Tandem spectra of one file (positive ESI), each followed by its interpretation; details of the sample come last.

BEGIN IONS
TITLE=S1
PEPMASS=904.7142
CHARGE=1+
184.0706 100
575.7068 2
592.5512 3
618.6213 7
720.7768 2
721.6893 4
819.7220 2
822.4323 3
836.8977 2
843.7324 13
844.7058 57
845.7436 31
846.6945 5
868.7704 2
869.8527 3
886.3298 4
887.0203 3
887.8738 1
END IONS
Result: Tentative composition C54H99NO7P+. A better scan would help confirm this. It comes off at 24.1 min.

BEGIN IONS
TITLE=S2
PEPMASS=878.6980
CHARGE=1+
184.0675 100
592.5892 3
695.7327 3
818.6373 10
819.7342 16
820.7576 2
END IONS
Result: Tentative composition C52H97NO7P+. A better scan would help confirm this. Some main peaks are unassigned, so the spectrum may be mixed. It comes off at 24.1 min.

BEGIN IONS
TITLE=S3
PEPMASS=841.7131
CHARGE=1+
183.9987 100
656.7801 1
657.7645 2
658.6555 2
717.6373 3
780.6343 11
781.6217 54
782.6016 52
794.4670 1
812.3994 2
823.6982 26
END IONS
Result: Tentative composition C49H98N2O6P+. A better scan would help confirm this. It comes off at 24.4 min.

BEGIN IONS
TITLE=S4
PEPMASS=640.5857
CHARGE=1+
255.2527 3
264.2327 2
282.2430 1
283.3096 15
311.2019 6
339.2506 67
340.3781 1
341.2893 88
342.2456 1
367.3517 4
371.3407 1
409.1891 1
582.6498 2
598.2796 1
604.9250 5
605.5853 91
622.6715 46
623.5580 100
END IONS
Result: Tentative composition C39H78NO5+. It comes off at 24.4 min.

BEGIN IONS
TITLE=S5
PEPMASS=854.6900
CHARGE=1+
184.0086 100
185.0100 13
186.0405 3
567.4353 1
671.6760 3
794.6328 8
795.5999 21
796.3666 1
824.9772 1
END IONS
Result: Tentative composition C50H95NO7P+. The selected precursor is its M+2 isotope peak. It comes off at 24.1 min.

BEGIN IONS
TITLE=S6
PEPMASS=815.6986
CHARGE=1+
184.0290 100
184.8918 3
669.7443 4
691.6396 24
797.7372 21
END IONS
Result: A weak lead: SM 42:1;O2, C47H95N2O6P, [M+H]+. Confidence 0.69. It comes off at 24.1 min.
Assigned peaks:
  184.0290: C8H9O3P+•

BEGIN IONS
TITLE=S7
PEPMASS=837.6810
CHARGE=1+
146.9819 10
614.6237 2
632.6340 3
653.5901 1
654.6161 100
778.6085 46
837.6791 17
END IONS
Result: Likely the lipid SM 42:1;O2 (C47H95N2O6P, [M+Na]+). Confidence 0.83. It comes off at 24.1 min.
Assigned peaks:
  837.6791: C47H95N2NaO6P+ precursor
  778.6085: C44H86NNaO6P+ loss of C3H9N
  146.9819: C2H5NaO4P+

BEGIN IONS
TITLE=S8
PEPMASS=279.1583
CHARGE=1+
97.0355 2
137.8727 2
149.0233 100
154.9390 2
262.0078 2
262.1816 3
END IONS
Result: Ion C16H23O4+, likely [M+H]+ of C16H22O4; structure open. Confidence 0.85. It comes off at 24.4 min.
Assigned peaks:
  149.0233: C8H5O3+ loss of C8H18O
Structure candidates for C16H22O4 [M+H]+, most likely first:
  Diisobutyl phthalate, CC(C)COC(=O)c1ccccc1C(=O)OCC(C)C: 0.23
  Dibutyl phthalate, CCCCOC(=O)c1ccccc1C(=O)OCCCC: 0.07
  Octyl hydrogen phthalate, CCCCCCCCOC(=O)c1ccccc1C(=O)O: 0.05
  none of these: 0.65

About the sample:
Organism or sample type: Homo sapiens
Mass spectrometer: LTQ Velos ETD
Method: LC-MS/MS lipidomics, positive mode
Material: blood plasma
Clinical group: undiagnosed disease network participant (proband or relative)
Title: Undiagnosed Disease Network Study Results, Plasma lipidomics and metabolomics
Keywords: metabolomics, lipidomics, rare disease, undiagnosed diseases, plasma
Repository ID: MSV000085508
